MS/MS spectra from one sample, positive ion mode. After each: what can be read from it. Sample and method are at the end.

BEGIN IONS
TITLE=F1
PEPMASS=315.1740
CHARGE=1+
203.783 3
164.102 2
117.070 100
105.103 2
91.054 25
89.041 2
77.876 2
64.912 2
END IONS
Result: Best ion formula, uncertain: C23H23O+. This scan alone may not settle the call. RT = 435 s

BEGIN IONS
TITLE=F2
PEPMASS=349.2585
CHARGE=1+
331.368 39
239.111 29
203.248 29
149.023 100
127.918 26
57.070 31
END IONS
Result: Best ion formula, uncertain: C18H37O6+. RT = 435 s

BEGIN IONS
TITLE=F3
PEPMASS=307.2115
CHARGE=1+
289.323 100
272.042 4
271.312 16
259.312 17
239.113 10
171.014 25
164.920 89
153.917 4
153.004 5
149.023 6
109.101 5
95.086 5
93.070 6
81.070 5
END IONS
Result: Low-mass fragments fit 95.086 C7H11+, 93.070 C7H9+, 81.070 C6H9+. RT = 435 s

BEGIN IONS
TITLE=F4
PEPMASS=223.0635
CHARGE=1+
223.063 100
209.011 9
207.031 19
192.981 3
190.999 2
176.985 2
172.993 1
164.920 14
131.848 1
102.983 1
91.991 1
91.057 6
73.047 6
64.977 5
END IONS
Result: Reads as siloxane background ion. RT = 436 s

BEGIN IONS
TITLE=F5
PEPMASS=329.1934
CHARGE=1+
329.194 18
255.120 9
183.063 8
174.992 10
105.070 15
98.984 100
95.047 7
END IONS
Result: Candidate ion formulas, none certain: C15H30NaO6+ (score 0.30, explains 77%). Low-mass fragments fit 105.070 C8H9+. RT = 439 s

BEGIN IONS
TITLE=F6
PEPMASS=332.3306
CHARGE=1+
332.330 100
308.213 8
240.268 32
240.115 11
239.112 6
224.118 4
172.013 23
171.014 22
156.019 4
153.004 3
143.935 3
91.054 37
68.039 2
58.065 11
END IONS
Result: Main product ions: 240.268 C16H34N+, 91.054 C7H7+. Tentatively Benzyl-dimethyl-tetradecylammonium, CCCCCCCCCCCCCC[N+](C)(C)Cc1ccccc1 or a related isomer (C23H42N, [M]+). Likely class: Benzene and substituted derivatives. RT = 440 s.
Chance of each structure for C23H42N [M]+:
- Benzyl-dimethyl-tetradecylammonium, CCCCCCCCCCCCCC[N+](C)(C)Cc1ccccc1 62%
- other 38%

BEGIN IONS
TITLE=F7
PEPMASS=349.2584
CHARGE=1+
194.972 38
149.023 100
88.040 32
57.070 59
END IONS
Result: Ion formula C18H37O6+; adduct and structure open. RT = 442 s

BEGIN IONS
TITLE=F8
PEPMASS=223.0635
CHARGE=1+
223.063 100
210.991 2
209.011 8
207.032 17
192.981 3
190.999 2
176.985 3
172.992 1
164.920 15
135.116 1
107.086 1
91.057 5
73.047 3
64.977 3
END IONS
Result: Reads as siloxane background ion. RT = 443 s

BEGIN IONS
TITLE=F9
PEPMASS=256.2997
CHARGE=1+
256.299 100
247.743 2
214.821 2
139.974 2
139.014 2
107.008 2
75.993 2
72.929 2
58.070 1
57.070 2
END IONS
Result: Best ion formula, uncertain: C17H38N+. RT = 443 s

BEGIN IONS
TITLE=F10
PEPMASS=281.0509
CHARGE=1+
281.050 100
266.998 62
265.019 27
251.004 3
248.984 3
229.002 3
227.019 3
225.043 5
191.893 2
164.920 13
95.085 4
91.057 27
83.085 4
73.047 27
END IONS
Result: Reads as siloxane background ion. RT = 444 s

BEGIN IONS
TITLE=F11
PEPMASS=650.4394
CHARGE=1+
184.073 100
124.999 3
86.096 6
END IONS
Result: Peaks explained: 184.073 C5H15NO4P+, 86.096 C5H12N+. Tentatively the lipid PC 25:1;O (C33H65NO9P, [M]+). RT = 444 s

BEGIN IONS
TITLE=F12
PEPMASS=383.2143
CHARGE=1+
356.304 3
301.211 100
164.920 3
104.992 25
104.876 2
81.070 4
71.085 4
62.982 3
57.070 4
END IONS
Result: Candidate ion formulas, none certain: C17H32N2NaO6+ (score 0.08, explains 73%). RT = 444 s

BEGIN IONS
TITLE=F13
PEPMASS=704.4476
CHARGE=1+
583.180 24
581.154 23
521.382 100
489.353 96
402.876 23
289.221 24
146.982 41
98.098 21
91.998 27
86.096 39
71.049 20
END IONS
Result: Low-mass fragments fit 86.096 C5H12N+, 71.049 C4H7O+. Often a marker: 86.096 (leucine or isoleucine immonium); isomers are possible. RT = 445 s

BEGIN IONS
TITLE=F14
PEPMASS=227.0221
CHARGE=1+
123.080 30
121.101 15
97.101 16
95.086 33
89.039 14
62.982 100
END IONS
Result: Low-mass fragments fit 89.039 C7H5+. The spectrum may be mixed. RT = 445 s

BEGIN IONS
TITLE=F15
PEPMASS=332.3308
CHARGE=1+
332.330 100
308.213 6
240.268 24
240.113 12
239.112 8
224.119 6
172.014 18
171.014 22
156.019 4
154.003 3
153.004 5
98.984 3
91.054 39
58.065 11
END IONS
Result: Main product ions: 240.268 C16H34N+, 91.054 C7H7+, 58.065 C3H8N+. Tentatively Benzyl-dimethyl-tetradecylammonium, CCCCCCCCCCCCCC[N+](C)(C)Cc1ccccc1 or a related isomer (C23H42N, [M]+). RT = 447 s

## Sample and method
Sample origin: Homo sapiens
Mass spectrometer: Thermo Q Exactive Orbitrap
Material: lung cancer cells
Strain: A549
Genotype: wild type
Time: 24 hours
Treatment: 13C3 serine tracer
Method: reversed phase C18, positive mode
Study: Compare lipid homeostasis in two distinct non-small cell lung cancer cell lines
